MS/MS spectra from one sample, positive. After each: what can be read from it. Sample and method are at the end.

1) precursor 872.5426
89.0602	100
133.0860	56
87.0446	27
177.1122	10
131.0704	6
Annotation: Likely OCCOCCOCCOCCOCCOCCOCCOCCOCCOCCOCCOCCOCCOCCOCCOCCOCCOCCOCCO (C38H78O20, [M+NH4]+). Class: Organooxygen compounds. (p = 0.73). Eluted at 317 s.
Ranked candidates for C38H78O20 [M+NH4]+: OCCOCCOCCOCCOCCOCCOCCOCCOCCOCCOCCOCCOCCOCCOCCOCCOCCOCCOCCO, p=0.73; none of these, p=0.27
Peaks: 177.1122 C8H17O4+ from *CCOCCOCCOCCO; 131.0704 C6H11O3+; 89.0602 C4H9O2+ from *CCOCCO; 87.0446 C4H7O2+

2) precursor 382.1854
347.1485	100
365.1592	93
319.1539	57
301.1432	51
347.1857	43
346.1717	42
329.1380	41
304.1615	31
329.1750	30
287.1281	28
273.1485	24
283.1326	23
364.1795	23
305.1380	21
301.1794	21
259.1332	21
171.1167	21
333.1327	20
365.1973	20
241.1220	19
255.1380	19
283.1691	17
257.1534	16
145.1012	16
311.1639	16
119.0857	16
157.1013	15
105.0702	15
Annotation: Likely formula C19H24O7 ([M+NH4]+, ion C19H28NO7+). Eluted at 363 s.

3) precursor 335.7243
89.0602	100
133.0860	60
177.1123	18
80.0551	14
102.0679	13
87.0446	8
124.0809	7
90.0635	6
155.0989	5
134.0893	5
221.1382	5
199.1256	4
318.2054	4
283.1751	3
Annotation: Fragments with one fitting formula: 89.0602 C4H9O2+, 87.0446 C4H7O2+. Possible markers: 89.0602 (polyethylene glycol unit). Eluted at 277 s.

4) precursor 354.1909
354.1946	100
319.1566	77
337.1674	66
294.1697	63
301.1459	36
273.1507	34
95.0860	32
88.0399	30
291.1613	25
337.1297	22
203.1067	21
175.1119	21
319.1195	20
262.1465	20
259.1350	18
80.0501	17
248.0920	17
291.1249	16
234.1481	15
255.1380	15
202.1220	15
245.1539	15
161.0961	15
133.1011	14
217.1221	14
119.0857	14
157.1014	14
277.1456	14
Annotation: Fragments with one fitting formula: 161.0961 C11H13O+, 157.1014 C12H13+, 119.0857 C9H11+, 95.0860 C7H11+, 88.0399 C3H6NO2+, 80.0501 C5H6N+. Eluted at 341 s.

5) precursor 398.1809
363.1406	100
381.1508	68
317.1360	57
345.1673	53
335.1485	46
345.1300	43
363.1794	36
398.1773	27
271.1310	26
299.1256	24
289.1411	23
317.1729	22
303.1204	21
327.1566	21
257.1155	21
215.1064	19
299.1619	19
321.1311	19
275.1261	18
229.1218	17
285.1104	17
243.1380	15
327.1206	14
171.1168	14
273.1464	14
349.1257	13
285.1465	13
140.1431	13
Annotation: Tentative composition C19H28NO8+. This spectrum alone may not be enough to confirm it. Eluted at 315 s.

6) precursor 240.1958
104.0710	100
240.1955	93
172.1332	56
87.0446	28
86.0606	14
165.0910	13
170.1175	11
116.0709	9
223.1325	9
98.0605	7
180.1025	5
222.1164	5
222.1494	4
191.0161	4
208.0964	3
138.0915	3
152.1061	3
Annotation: Likely formula C14H25NO2 ([M+H]+, ion C14H26NO2+). (p = 0.90). Eluted at 294 s.
Ranked candidates for C14H25NO2 [M+H]+: CC(C)=CCN(CC=C(C)C)CCCC(=O)O (in silico), p=0.11; none of these, p=0.89
Peaks: 240.1955 C14H26NO2+ precursor; 172.1332 C9H18NO2+ (C5H8 lost); 170.1175 C9H16NO2+ (C5H10 lost); 116.0709 C5H10NO2+; 104.0710 C4H10NO2+; 98.0605 C5H8NO+; 87.0446 C4H7O2+; 86.0606 C4H8NO+

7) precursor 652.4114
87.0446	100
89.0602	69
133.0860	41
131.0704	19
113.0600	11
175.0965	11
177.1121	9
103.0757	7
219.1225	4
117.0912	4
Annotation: Tentatively HO-PEG14-OH, OCCOCCOCCOCCOCCOCCOCCOCCOCCOCCOCCOCCOCCOCCO (C28H58O15, [M+NH4]+). Class: Organooxygen compounds. (p = 0.69). Eluted at 316 s.
Ranked candidates for C28H58O15 [M+NH4]+: HO-PEG14-OH, OCCOCCOCCOCCOCCOCCOCCOCCOCCOCCOCCOCCOCCOCCO, p=0.69; none of these, p=0.31
Peaks: 219.1225 C10H19O5+; 177.1121 C8H17O4+; 175.0965 C8H15O4+; 131.0704 C6H11O3+; 113.0600 C6H9O2+; 103.0757 C5H11O2+; 89.0602 C4H9O2+; 87.0446 C4H7O2+

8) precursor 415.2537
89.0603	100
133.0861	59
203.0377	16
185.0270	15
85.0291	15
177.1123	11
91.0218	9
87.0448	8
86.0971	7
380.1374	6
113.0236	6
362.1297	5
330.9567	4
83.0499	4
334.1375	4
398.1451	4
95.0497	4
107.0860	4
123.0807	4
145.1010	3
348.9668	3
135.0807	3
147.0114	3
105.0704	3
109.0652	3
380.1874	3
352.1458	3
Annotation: Likely Nonaethylene glycol, OCCOCCOCCOCCOCCOCCOCCOCCOCCO (C18H38O10, [M+H]+). (p = 0.83). Eluted at 273 s.
Ranked candidates for C18H38O10 [M+H]+: Nonaethylene glycol, OCCOCCOCCOCCOCCOCCOCCOCCOCCO, p=0.83; none of these, p=0.17
Peaks: 177.1123 C8H17O4+ from *CCOCCOCCOCCO; 113.0236 C5H5O3+; 89.0603 C4H9O2+ from *CCOCCO; 87.0448 C4H7O2+; 85.0291 C4H5O2+; 83.0499 C5H7O+

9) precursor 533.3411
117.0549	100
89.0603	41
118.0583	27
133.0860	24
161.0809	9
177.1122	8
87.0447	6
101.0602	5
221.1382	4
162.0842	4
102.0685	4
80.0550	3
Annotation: Fragments with one fitting formula: 117.0549 C5H9O3+, 101.0602 C5H9O2+, 89.0603 C4H9O2+, 87.0447 C4H7O2+. Possible markers: 89.0603 (polyethylene glycol unit). Eluted at 338 s.

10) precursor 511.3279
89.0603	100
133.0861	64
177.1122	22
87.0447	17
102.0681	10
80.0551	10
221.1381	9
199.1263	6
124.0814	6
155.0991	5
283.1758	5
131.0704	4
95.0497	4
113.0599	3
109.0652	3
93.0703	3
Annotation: Candidate ion formulas, none certain: C28H47O8+ (78% of fragment height). Fragments with one fitting formula: 89.0603 C4H9O2+, 87.0447 C4H7O2+. Possible markers: 89.0603 (polyethylene glycol unit). Eluted at 334 s.

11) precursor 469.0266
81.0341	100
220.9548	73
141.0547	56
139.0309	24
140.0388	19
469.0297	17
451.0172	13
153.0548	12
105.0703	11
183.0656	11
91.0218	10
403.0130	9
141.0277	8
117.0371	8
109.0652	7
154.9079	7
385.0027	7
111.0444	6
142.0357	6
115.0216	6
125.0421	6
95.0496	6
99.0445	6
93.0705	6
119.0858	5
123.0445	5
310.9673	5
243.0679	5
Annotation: Precursor loses H2O to 451.0172. Fragments with one fitting formula: 153.0548 C8H9O3+, 141.0547 C7H9O3+, 123.0445 C7H7O2+, 119.0858 C9H11+, 111.0444 C6H7O2+, 109.0652 C7H9O+, 105.0703 C8H9+, 99.0445 C5H7O2+, 95.0496 C6H7O+, 93.0705 C7H9+, 81.0341 C5H5O+. Eluted at 392 s.

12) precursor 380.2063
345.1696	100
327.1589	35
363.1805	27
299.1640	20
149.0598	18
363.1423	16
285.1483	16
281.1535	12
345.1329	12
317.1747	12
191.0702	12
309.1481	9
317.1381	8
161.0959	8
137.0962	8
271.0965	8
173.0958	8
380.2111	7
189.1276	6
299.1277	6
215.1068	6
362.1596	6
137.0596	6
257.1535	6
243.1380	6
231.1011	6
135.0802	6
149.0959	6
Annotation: Likely formula C20H26O6 ([M+NH4]+, ion C20H30NO6+). Eluted at 377 s.

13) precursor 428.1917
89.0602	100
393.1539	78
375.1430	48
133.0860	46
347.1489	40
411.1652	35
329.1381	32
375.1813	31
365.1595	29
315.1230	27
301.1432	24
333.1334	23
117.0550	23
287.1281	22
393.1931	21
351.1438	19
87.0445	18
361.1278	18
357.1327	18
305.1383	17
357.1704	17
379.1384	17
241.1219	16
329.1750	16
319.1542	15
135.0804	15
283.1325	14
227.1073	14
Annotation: Likely formula C20H26O9 ([M+NH4]+, ion C20H30NO9+). Eluted at 318 s.

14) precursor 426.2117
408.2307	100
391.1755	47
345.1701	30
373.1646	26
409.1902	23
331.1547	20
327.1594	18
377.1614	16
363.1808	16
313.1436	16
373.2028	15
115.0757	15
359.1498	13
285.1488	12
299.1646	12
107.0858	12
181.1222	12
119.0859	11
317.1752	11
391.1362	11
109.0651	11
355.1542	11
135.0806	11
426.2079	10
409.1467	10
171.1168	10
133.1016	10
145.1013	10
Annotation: Likely formula C21H28O8 ([M+NH4]+, ion C21H32NO8+). (p = 0.95). Eluted at 389 s.
Peaks: 391.1755 C21H27O7+ (H2O + NH3 lost); 377.1614 C20H25O7+ (CH7NO lost); 363.1808 C20H27O6+ (CH5NO2 lost); 359.1498 C20H23O6+ (CH9NO2 lost); 355.1542 C21H23O5+ (H9NO3 lost); 345.1701 C20H25O5+ (CH7NO3 lost); 331.1547 C19H23O5+ (C2H9NO3 lost); 327.1594 C20H23O4+ (CH9NO4 lost); 317.1752 C19H25O4+; 313.1436 C19H21O4+; 299.1646 C19H23O3+; 285.1488 C18H21O3+; 181.1222 C11H17O2+; 171.1168 C13H15+; 119.0859 C9H11+; 115.0757 C6H11O2+; 109.0651 C7H9O+; 107.0858 C8H11+

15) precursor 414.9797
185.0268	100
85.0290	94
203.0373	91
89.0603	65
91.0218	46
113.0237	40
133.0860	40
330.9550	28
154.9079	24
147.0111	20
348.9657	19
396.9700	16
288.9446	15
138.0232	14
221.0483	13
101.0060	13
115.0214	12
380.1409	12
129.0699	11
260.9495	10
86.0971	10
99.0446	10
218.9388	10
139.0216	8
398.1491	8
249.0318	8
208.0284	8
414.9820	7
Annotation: Precursor loses H2O to 396.9700. Fragments with one fitting formula: 129.0699 C10H9+, 113.0237 C5H5O3+, 99.0446 C5H7O2+, 89.0603 C4H9O2+, 86.0971 C5H12N+, 85.0290 C4H5O2+. Possible markers: 89.0603 (polyethylene glycol unit). Eluted at 266 s.

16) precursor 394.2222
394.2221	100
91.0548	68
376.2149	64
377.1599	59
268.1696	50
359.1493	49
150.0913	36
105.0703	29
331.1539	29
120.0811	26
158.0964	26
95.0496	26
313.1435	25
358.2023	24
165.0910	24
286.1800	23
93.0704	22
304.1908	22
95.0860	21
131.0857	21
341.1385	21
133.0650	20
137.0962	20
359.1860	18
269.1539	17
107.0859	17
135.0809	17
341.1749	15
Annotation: Likely formula C21H31NO6 ([M+H]+, ion C21H32NO6+). (p = 0.88). Eluted at 371 s.
Peaks: 394.2221 C21H32NO6+ precursor; 359.1860 C21H27O5+ (H2O + NH3 lost); 358.2023 C21H28NO4+ (2 H2O lost); 341.1749 C21H25O4+ (2 H2O + NH3 lost); 269.1539 C18H21O2+; 268.1696 C18H22NO+; 165.0910 C10H13O2+; 158.0964 C11H12N+; 150.0913 C9H12NO+; 137.0962 C9H13O+; 133.0650 C9H9O+; 131.0857 C10H11+; 120.0811 C8H10N+; 107.0859 C8H11+; 105.0703 C8H9+; 95.0860 C7H11+; 95.0496 C6H7O+; 93.0704 C7H9+; 91.0548 C7H7+

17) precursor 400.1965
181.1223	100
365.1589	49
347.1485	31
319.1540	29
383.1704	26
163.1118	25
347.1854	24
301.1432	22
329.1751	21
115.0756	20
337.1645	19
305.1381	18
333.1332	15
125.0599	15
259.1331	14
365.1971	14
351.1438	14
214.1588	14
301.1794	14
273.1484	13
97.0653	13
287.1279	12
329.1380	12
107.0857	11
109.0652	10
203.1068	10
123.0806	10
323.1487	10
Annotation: Likely formula C19H26O8 ([M+NH4]+, ion C19H30NO8+). Eluted at 353 s.

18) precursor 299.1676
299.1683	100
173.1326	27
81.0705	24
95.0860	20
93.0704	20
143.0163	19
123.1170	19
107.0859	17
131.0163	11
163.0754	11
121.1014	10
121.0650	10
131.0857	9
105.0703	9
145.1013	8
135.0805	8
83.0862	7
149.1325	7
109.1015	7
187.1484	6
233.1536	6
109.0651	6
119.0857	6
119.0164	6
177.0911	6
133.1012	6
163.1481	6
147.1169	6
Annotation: Tentative composition C16H27O3S+. (p = 0.75). Eluted at 270 s.
Peaks: 299.1683 C16H27O3S+ precursor; 233.1536 C15H21O2+ (CH6OS lost); 187.1484 C14H19+; 177.0911 C11H13O2+; 173.1326 C13H17+; 163.1481 C12H19+; 163.0754 C10H11O2+; 149.1325 C11H17+; 147.1169 C11H15+; 143.0163 C6H7O2S+; 131.0857 C10H11+; 131.0163 C5H7O2S+; 123.1170 C9H15+; 121.0650 C8H9O+; 119.0857 C9H11+; 119.0164 C4H7O2S+; 109.1015 C8H13+; 109.0651 C7H9O+; 107.0859 C8H11+; 105.0703 C8H9+; 95.0860 C7H11+; 93.0704 C7H9+; 83.0862 C6H11+; 81.0705 C6H9+

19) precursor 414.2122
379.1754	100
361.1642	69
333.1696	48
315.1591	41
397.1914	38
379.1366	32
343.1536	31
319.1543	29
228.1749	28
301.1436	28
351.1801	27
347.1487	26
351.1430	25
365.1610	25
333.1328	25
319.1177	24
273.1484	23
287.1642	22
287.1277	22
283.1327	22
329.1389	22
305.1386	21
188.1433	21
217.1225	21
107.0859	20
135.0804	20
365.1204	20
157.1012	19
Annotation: Ion formula C20H32NO8+; adduct and structure open. Eluted at 367 s.

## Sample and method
Source given for the study: environmental samples
Acquired on: Q Exactive
Material: seawater dissolved organic matter
Extract: PPL solid-phase extraction
Title: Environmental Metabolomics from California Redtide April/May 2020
